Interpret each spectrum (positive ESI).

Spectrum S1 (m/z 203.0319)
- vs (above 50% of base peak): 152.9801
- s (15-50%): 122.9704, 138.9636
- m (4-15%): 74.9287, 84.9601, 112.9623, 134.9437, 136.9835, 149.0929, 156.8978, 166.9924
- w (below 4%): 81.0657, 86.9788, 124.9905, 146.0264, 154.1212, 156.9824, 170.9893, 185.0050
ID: Likely inorganic or metal-containing ion. Estimated probability 0.80. It comes off at 525 s.

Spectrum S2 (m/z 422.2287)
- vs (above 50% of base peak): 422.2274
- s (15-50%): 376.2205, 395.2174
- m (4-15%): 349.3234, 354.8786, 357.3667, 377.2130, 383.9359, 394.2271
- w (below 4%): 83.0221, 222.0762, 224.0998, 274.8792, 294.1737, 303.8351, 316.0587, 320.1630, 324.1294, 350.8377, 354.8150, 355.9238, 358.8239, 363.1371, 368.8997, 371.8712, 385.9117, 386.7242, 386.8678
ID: Precursor loses HCN to 395.2174, CH2O2 to 376.2205. It comes off at 533 s.

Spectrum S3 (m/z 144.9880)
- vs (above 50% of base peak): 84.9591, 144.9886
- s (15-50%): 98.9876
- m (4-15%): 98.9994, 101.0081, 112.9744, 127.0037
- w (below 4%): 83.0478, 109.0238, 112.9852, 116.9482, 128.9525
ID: Likely inorganic or metal-containing ion. Estimated probability 0.80. It comes off at 534 s.

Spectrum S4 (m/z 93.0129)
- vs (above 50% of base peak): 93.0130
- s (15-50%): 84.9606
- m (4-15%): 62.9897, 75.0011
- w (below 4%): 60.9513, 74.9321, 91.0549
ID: Precursor loses H2O to 75.0011. It comes off at 535 s.

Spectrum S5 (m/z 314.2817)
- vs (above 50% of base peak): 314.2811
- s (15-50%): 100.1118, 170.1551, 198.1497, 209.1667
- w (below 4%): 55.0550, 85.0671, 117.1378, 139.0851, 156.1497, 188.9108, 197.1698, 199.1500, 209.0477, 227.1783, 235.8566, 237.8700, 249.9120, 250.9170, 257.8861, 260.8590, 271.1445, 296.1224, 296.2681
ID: No confident match or formula. It comes off at 537 s.

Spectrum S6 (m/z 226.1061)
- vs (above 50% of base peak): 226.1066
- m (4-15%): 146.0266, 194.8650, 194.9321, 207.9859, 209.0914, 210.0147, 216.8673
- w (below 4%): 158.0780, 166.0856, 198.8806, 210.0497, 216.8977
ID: Composition C9H17NNaO4+; not identified further. This ion alone may not settle the call. It comes off at 538 s.

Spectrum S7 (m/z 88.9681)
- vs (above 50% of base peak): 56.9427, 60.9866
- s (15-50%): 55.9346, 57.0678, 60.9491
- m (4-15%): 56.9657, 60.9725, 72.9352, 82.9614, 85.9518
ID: Likely inorganic or metal-containing ion. Estimated probability 0.80. It comes off at 538 s.

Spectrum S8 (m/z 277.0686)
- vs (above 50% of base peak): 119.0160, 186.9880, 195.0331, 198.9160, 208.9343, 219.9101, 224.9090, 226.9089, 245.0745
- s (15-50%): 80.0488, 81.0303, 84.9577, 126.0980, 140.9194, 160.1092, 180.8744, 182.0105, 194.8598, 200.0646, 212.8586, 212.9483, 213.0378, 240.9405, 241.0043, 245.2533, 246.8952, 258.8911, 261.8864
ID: Best ion formula, uncertain: C12H14NaO6+. This ion alone may not settle the call. Some main peaks are unassigned, so the spectrum may be mixed. It comes off at 540 s.

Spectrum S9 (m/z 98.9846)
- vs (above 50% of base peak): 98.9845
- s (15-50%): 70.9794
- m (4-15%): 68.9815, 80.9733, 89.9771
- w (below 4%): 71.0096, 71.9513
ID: Likely inorganic or metal-containing ion. A better scan would help confirm this. Estimated probability 0.78. It comes off at 543 s.

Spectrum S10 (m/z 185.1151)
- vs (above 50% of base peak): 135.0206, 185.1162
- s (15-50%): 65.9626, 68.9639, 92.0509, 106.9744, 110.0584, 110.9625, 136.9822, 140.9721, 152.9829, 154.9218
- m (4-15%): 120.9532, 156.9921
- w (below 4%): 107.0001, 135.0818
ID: Best ion formula, uncertain: C8H18NaO3+. This ion alone may not settle the call. Some main peaks are unassigned, so the spectrum may be mixed. It comes off at 547 s.

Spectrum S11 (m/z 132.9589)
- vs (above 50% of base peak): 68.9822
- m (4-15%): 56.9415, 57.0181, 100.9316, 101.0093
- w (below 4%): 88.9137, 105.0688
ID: Likely inorganic or metal-containing ion. Estimated probability 0.80. It comes off at 548 s.

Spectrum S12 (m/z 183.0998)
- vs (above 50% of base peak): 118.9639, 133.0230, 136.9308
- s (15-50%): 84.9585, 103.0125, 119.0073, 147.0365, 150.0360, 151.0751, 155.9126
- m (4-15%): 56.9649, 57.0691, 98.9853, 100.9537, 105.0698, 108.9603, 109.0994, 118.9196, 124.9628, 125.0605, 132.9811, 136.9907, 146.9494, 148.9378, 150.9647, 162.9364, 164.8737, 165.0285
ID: Precursor loses C2H2O3 to 109.0994. It comes off at 549 s.

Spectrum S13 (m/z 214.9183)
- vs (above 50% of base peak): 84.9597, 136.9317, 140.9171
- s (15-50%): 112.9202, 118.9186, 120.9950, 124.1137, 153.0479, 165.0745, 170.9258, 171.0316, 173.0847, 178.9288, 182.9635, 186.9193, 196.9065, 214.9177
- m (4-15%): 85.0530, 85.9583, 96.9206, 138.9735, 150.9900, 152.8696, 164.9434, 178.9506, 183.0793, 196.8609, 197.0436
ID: Likely inorganic or metal-containing ion. Estimated probability 0.65. It comes off at 551 s.

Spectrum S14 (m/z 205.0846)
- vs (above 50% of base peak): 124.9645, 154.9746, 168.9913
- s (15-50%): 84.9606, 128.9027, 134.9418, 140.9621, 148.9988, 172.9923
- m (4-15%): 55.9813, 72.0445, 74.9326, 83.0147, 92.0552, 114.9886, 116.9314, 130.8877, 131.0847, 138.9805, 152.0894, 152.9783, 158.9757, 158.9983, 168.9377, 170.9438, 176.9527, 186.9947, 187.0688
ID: Precursor loses C2H2O3 to 131.0847. It comes off at 552 s.

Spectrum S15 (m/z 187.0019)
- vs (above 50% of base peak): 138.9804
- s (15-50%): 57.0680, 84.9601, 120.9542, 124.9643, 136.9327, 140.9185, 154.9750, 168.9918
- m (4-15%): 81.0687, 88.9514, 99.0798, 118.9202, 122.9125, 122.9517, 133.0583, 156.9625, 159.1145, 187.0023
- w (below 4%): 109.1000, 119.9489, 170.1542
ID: Likely inorganic or metal-containing ion. Estimated probability 0.80. It comes off at 554 s.

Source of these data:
Organism: Mus musculus
Acquired on: 6545 Q-TOF LC/MS
Sample metadata: latitude and longitude as deposited: 40.00 N, 83.02 W; treatment: ARDS, sham treatment; extract: chloroform-methanol-water (1:3:1); health: ARDS; material: bronchoalveolar lavage fluid
Study: Untargeted metabolomics of mice BALF (treatment of ARDS with EVs) (POS mode 1E4 1E3)
Tags: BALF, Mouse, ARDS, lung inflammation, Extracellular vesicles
